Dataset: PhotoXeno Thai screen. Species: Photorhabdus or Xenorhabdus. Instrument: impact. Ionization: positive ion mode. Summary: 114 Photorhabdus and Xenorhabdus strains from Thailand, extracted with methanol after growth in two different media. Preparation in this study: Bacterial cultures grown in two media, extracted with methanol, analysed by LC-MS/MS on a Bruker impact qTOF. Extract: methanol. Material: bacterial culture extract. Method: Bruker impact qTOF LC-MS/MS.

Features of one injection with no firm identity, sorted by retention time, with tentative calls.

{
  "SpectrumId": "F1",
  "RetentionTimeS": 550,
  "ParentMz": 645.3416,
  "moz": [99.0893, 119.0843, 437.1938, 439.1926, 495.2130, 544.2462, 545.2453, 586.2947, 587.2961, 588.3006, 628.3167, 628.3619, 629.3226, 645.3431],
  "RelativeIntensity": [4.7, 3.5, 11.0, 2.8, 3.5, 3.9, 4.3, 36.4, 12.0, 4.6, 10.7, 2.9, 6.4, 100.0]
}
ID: Precursor loses NH3 to 628.3167. Low-mass fragments fit 99.0893 C5H11N2+. Candidate ion formulas, none certain: C33H49N4O9+ (score 0.13, explains 96%); C37H49N4O4S+ (score 0.11, explains 96%); C40H45N4O4+ (score 0.09, explains 96%).

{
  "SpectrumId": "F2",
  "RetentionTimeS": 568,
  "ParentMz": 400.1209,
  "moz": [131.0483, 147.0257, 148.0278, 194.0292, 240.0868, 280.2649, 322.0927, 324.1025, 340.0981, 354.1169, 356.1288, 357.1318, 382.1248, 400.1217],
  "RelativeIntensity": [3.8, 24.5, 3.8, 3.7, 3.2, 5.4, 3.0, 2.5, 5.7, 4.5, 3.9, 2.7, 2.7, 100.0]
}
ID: Precursor loses CO2 to 356.1288, CH2O2 to 354.1169, C2H4O2 to 340.0981.

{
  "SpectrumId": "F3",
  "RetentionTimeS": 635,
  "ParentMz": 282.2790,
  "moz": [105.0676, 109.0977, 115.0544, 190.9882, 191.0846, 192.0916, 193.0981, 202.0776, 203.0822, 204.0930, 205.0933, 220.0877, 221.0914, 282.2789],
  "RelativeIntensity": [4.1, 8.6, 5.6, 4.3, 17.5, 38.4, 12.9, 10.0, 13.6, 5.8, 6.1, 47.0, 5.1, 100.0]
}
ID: Unassigned.

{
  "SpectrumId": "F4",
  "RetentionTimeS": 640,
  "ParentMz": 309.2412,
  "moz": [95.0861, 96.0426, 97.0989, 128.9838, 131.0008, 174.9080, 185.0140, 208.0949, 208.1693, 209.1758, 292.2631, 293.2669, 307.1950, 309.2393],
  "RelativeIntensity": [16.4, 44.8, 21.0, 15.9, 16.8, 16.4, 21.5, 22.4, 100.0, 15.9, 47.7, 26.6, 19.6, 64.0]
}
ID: Low-mass fragments fit 97.0989 C7H13+, 95.0861 C7H11+.

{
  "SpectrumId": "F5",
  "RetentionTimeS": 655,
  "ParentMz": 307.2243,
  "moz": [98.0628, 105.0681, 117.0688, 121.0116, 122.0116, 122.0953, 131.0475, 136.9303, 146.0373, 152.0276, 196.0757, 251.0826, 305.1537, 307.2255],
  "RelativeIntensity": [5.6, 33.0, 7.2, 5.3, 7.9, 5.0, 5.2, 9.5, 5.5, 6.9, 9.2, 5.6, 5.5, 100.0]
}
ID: Tentative composition C19H31O3+.

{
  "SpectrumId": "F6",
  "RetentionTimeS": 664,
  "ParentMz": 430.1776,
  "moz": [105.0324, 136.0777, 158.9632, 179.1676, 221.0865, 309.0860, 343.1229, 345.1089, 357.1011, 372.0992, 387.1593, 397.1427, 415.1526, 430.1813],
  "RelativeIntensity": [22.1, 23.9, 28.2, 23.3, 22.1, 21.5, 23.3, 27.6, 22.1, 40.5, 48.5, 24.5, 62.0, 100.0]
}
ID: Candidate ion formulas, none certain: C22H28N3O4S+ (score 0.19, explains 81%).

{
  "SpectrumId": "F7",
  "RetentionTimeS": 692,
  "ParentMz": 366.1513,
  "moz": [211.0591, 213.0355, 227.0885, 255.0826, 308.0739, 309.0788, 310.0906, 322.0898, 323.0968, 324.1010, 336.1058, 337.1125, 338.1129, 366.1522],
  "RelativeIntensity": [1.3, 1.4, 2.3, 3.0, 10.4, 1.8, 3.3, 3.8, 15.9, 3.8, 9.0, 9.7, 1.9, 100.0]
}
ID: Precursor loses C4H8 to 310.0906. Candidate ion formulas, none certain: C18H24NO7+ (score 0.50, explains 87%).

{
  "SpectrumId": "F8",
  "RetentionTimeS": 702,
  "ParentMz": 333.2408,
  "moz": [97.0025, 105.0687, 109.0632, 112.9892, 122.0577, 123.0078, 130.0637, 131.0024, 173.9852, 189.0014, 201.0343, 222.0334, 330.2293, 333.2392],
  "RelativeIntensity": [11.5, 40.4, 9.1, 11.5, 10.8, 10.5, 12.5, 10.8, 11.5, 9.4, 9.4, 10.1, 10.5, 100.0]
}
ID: Tentative composition C21H33O3+. A better scan would help confirm this.

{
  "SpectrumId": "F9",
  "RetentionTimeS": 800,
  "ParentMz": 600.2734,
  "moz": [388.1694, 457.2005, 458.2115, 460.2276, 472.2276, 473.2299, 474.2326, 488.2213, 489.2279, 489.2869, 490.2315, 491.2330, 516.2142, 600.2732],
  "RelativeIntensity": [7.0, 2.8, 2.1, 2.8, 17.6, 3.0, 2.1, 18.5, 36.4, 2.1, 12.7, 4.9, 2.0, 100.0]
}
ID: Candidate ion formulas, none certain: C32H42NO10+ (score 0.09, explains 97%).

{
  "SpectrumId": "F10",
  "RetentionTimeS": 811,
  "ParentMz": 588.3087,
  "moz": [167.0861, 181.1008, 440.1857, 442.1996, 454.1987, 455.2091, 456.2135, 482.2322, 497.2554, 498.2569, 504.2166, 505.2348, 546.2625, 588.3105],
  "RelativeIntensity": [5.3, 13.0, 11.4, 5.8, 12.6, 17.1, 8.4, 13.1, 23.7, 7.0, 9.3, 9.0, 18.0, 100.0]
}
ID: Precursor loses C3H6 to 546.2625. Candidate ion formulas, none certain: C39H42NO4+ (score 0.09, explains 100%).
